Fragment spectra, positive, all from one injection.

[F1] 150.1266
135.1026 / 1.00
134.0941 / 0.74 = C9H12N+ (loss of CH4)
136.1031 / 0.34
150.1271 / 0.27 = C10H16N+ (precursor)
120.0810 / 0.24 = C8H10N+ (loss of C2H6)
106.0652 / 0.22 = C7H8N+ (loss of C3H8)
136.9379 / 0.13
103.0495 / 0.13
146.9181 / 0.12
115.0637 / 0.10
109.0870 / 0.09
122.0865 / 0.07
Ion formula probably C10H16N+. This scan alone may not settle the call. Confidence 0.53. Retention 138 s.

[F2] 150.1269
135.1032 / 1.00
134.0964 / 0.62 = C9H12N+ (loss of CH4)
120.0792 / 0.26 = C8H10N+ (loss of C2H6)
136.1058 / 0.26
119.0751 / 0.11
106.0682 / 0.09
134.9446 / 0.09
121.0816 / 0.08
117.0683 / 0.08
94.0701 / 0.08
133.0854 / 0.07
118.0631 / 0.05
135.8524 / 0.04
Ion formula probably C10H16N+. This scan alone may not settle the call. Confidence 0.63. Retention 180 s.

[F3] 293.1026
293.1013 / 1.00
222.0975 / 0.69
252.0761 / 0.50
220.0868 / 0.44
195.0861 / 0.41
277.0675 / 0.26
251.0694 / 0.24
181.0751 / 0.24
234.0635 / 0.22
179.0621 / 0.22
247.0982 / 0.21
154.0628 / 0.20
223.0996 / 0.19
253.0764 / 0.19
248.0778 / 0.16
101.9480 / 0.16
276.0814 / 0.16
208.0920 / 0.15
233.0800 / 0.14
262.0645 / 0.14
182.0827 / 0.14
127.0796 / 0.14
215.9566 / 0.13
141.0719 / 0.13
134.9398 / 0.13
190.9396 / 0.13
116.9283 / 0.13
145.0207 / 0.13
Ion formula probably C16H13N4O2+. Retention 183 s.

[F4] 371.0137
371.0117 / 1.00 = C16H12BrN4O2+ (precursor)
251.0666 / 0.48
291.0876 / 0.38 = C16H11N4O2+ (loss of HBr)
292.0939 / 0.24
263.0899 / 0.11 = C15H11N4O+ (loss of CHBrO)
300.0108 / 0.11 = C14H11BrN3+ (loss of C2HNO2)
252.0723 / 0.10
328.9732 / 0.10
220.0840 / 0.09 = C14H10N3+ (loss of C2H2BrNO2)
248.0888 / 0.09
344.0061 / 0.08
275.0915 / 0.08 = C16H11N4O+ (loss of HBrO)
346.0009 / 0.08
329.9974 / 0.07
236.1144 / 0.07
264.1115 / 0.06
294.1083 / 0.06
253.7551 / 0.06
369.1805 / 0.06
221.0954 / 0.06
132.9615 / 0.06
218.9073 / 0.06
302.0054 / 0.06
214.0368 / 0.06
290.8680 / 0.05
97.9938 / 0.05
354.9777 / 0.05 = C15H8BrN4O2+ (loss of CH4)
200.9092 / 0.05
Ion formula probably C16H12BrN4O2+. Confidence 0.60. Retention 213 s.

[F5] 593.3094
593.3073 / 1.00
473.2682 / 0.25
474.2697 / 0.19
533.2842 / 0.16 = C31H42NaO6+ (loss of C2H4O2)
534.2942 / 0.13
551.2891 / 0.11
231.0991 / 0.11
176.0718 / 0.08
349.2229 / 0.07 = C17H33O7+
367.0820 / 0.07 = C18H16NaO7+
405.7099 / 0.06
161.1337 / 0.06 = C12H17+
107.0471 / 0.06
296.9170 / 0.06
244.9090 / 0.06
591.3022 / 0.06
288.9236 / 0.06
359.2124 / 0.06
201.1546 / 0.06
225.0051 / 0.06
233.1224 / 0.06
363.1953 / 0.06
574.2977 / 0.06
142.9362 / 0.06
268.2708 / 0.06
386.2503 / 0.06
395.1050 / 0.06 = C20H20NaO7+ (loss of C13H26O)
440.5202 / 0.06
Ion formula probably C33H46NaO8+. Confidence 0.60. Retention 385 s.

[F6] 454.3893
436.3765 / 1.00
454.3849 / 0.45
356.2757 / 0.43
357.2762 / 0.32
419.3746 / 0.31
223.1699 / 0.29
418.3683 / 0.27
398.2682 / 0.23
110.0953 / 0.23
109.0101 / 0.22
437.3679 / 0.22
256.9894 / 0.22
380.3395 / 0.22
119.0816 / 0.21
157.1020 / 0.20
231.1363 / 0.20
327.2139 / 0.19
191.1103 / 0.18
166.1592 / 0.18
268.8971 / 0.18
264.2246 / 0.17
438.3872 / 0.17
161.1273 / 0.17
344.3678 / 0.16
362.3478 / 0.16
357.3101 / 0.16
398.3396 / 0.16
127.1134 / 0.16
Ion formula probably C27H52NO4+. Retention 391 s.

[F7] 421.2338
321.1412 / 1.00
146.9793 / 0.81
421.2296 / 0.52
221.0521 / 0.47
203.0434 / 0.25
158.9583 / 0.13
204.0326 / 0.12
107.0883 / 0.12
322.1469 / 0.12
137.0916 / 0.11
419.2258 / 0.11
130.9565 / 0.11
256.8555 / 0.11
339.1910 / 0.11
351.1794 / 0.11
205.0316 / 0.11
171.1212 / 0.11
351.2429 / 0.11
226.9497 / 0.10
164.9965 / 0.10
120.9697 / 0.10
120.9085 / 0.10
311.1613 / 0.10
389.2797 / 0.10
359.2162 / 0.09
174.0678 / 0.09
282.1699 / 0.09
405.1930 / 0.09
[M+Na]+ of C18H39O7P; best candidate, uncertain: Tri(butoxyethyl)phosphate, CCCCOCCOP(=O)(OCCOCCCC)OCCOCCCC. Retention 392 s.

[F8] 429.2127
317.0846 / 1.00 = C12H22NaO4S2+ (loss of C8H16)
204.9586 / 0.35 = C4H6NaO4S2+
429.2116 / 0.29 = C20H38NaO4S2+ (precursor)
318.0886 / 0.20
158.9619 / 0.13
319.0828 / 0.12
206.9591 / 0.09
90.9794 / 0.05
311.2853 / 0.04
225.0883 / 0.04
205.9757 / 0.03
276.0715 / 0.03
137.0588 / 0.03
Likely formula C20H38O4S2 ([M+Na]+, ion C20H38NaO4S2+). Confidence 0.71. Retention 542 s.
Candidates for C20H38O4S2 [M+Na]+, with the chance of each: CCCCC(CC)COC(=O)CSSCC(=O)OCC(CC)CCCC: 0.24 | CCCCC(CC)COC(=O)C(S)C(S)C(=O)OCC(CC)CCCC (in silico): 0.04 | none of these: 0.72

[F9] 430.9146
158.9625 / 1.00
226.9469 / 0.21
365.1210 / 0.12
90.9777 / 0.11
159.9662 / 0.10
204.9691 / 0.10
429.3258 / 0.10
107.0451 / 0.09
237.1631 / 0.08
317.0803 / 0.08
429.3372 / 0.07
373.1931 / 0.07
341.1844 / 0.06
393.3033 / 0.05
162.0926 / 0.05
Likely inorganic or metal-containing ion. Confidence 0.80. Retention 548 s.

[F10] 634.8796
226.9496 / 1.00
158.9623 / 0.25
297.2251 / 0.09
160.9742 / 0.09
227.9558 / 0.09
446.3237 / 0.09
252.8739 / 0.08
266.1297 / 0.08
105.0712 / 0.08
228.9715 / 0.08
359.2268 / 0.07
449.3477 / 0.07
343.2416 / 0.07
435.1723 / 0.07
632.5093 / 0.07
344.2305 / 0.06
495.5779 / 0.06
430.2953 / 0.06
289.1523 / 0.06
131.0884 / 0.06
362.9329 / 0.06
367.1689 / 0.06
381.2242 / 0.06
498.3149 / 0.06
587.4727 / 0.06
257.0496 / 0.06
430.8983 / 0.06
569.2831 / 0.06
Likely inorganic or metal-containing ion. This scan alone may not settle the call. Confidence 0.73. Retention 551 s.

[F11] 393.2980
149.0206 / 1.00
393.2941 / 0.22 = C22H42NaO4+ (precursor)
150.0244 / 0.13
174.1274 / 0.06
375.1622 / 0.06
121.0239 / 0.06 = C5H6NaO2+
281.1640 / 0.06
391.1689 / 0.06
173.0131 / 0.06
261.1397 / 0.05
349.1580 / 0.05
171.0449 / 0.04
239.1798 / 0.04
148.9166 / 0.03
Ion formula probably C22H42NaO4+. Confidence 0.55. Retention 554 s.
Candidates for C22H42O4 [M+Na]+, with the chance of each: Dioctyl adipate, CCCCCCCCOC(=O)CCCCC(=O)OCCCCCCCC: 0.22 | Di(2-ethylhexyl) adipate, CCCCC(CC)COC(=O)CCCCC(=O)OCC(CC)CCCC: 0.03 | none of these: 0.75

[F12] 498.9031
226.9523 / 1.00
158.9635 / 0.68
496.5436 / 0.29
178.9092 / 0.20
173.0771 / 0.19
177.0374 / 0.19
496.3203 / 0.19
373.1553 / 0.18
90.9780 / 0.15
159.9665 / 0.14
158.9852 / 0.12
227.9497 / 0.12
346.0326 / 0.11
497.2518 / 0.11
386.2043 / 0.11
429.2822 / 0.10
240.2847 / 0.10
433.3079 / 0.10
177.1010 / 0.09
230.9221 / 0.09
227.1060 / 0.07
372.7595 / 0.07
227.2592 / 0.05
Likely inorganic or metal-containing ion. This scan alone may not settle the call. Confidence 0.76. Retention 558 s.

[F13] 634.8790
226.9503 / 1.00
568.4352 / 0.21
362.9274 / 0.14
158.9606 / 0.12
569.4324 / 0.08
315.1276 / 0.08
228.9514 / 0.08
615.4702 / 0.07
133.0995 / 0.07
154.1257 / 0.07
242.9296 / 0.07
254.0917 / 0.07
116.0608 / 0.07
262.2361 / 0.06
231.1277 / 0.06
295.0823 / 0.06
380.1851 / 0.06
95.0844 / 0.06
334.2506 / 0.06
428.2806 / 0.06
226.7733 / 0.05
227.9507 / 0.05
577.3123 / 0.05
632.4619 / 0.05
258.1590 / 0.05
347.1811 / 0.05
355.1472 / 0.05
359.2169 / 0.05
Likely inorganic or metal-containing ion. This scan alone may not settle the call. Confidence 0.78. Retention 562 s.

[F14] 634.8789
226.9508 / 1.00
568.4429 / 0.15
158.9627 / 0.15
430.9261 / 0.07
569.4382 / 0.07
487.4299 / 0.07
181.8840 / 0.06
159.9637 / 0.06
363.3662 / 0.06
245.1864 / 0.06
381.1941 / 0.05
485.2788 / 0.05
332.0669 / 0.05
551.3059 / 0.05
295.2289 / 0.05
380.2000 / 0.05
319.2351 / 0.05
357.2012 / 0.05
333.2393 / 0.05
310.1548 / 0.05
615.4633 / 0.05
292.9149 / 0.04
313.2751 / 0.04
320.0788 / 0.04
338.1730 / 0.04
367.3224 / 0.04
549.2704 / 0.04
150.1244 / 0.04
Likely inorganic or metal-containing ion. This scan alone may not settle the call. Confidence 0.78. Retention 563 s.

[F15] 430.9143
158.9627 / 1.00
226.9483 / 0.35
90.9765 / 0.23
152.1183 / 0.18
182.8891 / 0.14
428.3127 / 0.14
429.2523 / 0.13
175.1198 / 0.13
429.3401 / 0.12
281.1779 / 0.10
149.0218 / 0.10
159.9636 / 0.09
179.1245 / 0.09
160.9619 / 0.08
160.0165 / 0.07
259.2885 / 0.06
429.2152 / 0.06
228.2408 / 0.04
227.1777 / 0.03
Likely inorganic or metal-containing ion. This scan alone may not settle the call. Confidence 0.78. Retention 591 s.

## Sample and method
Organism listed for the study: Scleractinia
MS platform: maXis
Preparation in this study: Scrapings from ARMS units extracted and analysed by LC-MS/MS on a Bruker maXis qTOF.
This injection: setting: coral reef with pH gradient, Papua New Guinea; material: ARMS unit scrapings; method: maXis qTOF LC-MS
Title: Papua New Guinea pH gradient ARMS
